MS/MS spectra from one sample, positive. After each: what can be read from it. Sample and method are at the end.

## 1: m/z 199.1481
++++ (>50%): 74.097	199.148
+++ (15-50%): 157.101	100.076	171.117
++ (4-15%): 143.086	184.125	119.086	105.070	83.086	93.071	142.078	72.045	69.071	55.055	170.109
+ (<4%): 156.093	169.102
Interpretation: Tentative composition C15H19+. Eluted at 647 s.

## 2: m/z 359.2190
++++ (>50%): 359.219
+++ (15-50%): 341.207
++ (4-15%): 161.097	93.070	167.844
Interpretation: Tentative composition C20H32NaO4+. This scan alone may not settle the call. Eluted at 637 s.

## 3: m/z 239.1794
++++ (>50%): 239.179 [C18H23+ (precursor)]
+++ (15-50%): 183.117 [C14H15+ (C4H8 lost)]	197.133 [C15H17+ (C3H6 lost)]	169.101 [C13H13+ (C5H10 lost)]	224.156 [C17H20+•]
++ (4-15%): 119.086 [C9H11+]	211.148 [C16H19+ (C2H4 lost)]	157.101 [C12H13+ (C6H10 lost)]	95.086 [C7H11+]	210.140 [C16H18+•]	195.117 [C15H15+ (C3H8 lost)]	69.070 [C5H9+]	182.109 [C14H14+•]	209.132 [C16H17+ (C2H6 lost)]	143.086 [C11H11+ (C7H12 lost)]	133.101 [C10H13+]	171.117 [C13H15+ (C5H8 lost)]	145.101 [C11H13+ (C7H10 lost)]	105.070 [C8H9+]	81.070 [C6H9+]	155.085 [C12H11+ (C6H12 lost)]	184.124 [C14H16+•]	224.119	83.086 [C6H11+]	147.116 [C11H15+ (C7H8 lost)]
+ (<4%): 168.093	109.102 [C8H13+]	159.117 [C12H15+ (C6H8 lost)]	57.070 [C4H9+]	181.104	67.055 [C5H7+]	231.006
Interpretation: Tentative composition C18H23+. Estimated probability 0.77. Eluted at 646 s.

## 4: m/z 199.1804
++++ (>50%): 74.097 [C4H12N+]
+++ (15-50%): 100.076 [C5H10NO+ (C6H13N lost)]	199.180 [C11H23N2O+ (precursor)]	157.101
++ (4-15%): 143.085	171.117	83.086 [C6H11+]	72.045 [C3H6NO+]	105.070 [C8H9+ (C3H14N2O lost)]
+ (<4%): 69.070	55.055	184.125
Interpretation: [M+H]+ of C11H22N2O; a weak lead is 3-cyclohexyl-1,1-diethylurea, CCN(CC)C(=O)NC1CCCCC1 or something close to it. Likely class: Organic carbonic acids and derivatives. Estimated probability 0.50. Eluted at 635 s.
Structure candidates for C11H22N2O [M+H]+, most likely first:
- 3-cyclohexyl-1,1-diethylurea, CCN(CC)C(=O)NC1CCCCC1 (0.27)
- other (0.73)

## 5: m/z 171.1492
++++ (>50%): 89.071 [C3H9N2O+ (C6H10 lost)]	171.149 [C9H19N2O+ (precursor)]	72.045 [C3H6NO+ (C6H13N lost)]
+++ (15-50%): 83.086 [C6H11+ (C3H8N2O lost)]
++ (4-15%): 156.094	55.055 [C4H7+]	148.977
Interpretation: Likely formula C9H18N2O ([M+H]+, ion C9H19N2O+). Estimated probability 0.90. Eluted at 647 s.
Structure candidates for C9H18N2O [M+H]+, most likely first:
- 3-Cyclohexyl-1,1-dimethylurea, CN(C)C(=O)NC1CCCCC1 (0.28)
- other (0.72)

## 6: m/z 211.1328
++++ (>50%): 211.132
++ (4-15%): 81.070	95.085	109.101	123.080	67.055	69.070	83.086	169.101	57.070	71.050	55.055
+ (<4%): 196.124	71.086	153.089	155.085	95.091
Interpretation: By mass alone: 95.085 C7H11+, 83.086 C6H11+, 81.070 C6H9+, 71.086 C5H11+, 71.050 C4H7O+, 69.070 C5H9+, 67.055 C5H7+, 57.070 C4H9+. Eluted at 645 s.

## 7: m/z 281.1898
++++ (>50%): 281.190 [C20H25O+ (precursor)]
+++ (15-50%): 266.999	225.128 [C16H17O+ (C4H8 lost)]	211.112 [C15H15O+ (C5H10 lost)]	109.101 [C8H13+]	73.047	121.101 [C9H13+]
++ (4-15%): 95.086 [C7H11+]	263.180 [C20H23+ (H2O lost)]	173.096 [C12H13O+]	207.116	91.058	239.143 [C17H19O+ (C3H6 lost)]	159.080 [C11H11O+]	119.085 [C9H11+]	199.148 [C15H19+ (C5H6O lost)]	211.147	81.070 [C6H9+]	253.194	83.086 [C6H11+]	199.111	210.103 [C15H14O+•]	107.086 [C8H11+]	220.209	197.133 [C15H17+ (C5H8O lost)]	185.132 [C14H17+ (C6H8O lost)]	109.065 [C7H9O+]	161.097 [C11H13O+]	187.113 [C13H15O+ (C7H10 lost)]	69.071 [C5H9+]	121.065 [C8H9O+]	93.070 [C7H9+]	185.096 [C13H13O+ (C7H12 lost)]	173.133 [C13H17+]	169.101 [C13H13+]	157.101 [C12H13+]
Interpretation: Ion formula C20H25O+; adduct and structure open. Estimated probability 0.99. Eluted at 648 s.

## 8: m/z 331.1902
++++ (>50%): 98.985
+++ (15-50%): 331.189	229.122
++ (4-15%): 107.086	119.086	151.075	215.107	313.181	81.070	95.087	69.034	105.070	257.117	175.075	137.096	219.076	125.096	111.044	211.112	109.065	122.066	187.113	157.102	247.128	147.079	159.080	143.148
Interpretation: Ion formula C20H27O4+; adduct and structure open. Some main peaks are unassigned, so the spectrum may be mixed. Eluted at 638 s.

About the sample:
Species: Synechococcus elongatus PCC 7942
MS platform: Q Exactive HF
Extract: solid phase extraction
Material: culture supernatant
Setting: shaking flask culture
Dataset: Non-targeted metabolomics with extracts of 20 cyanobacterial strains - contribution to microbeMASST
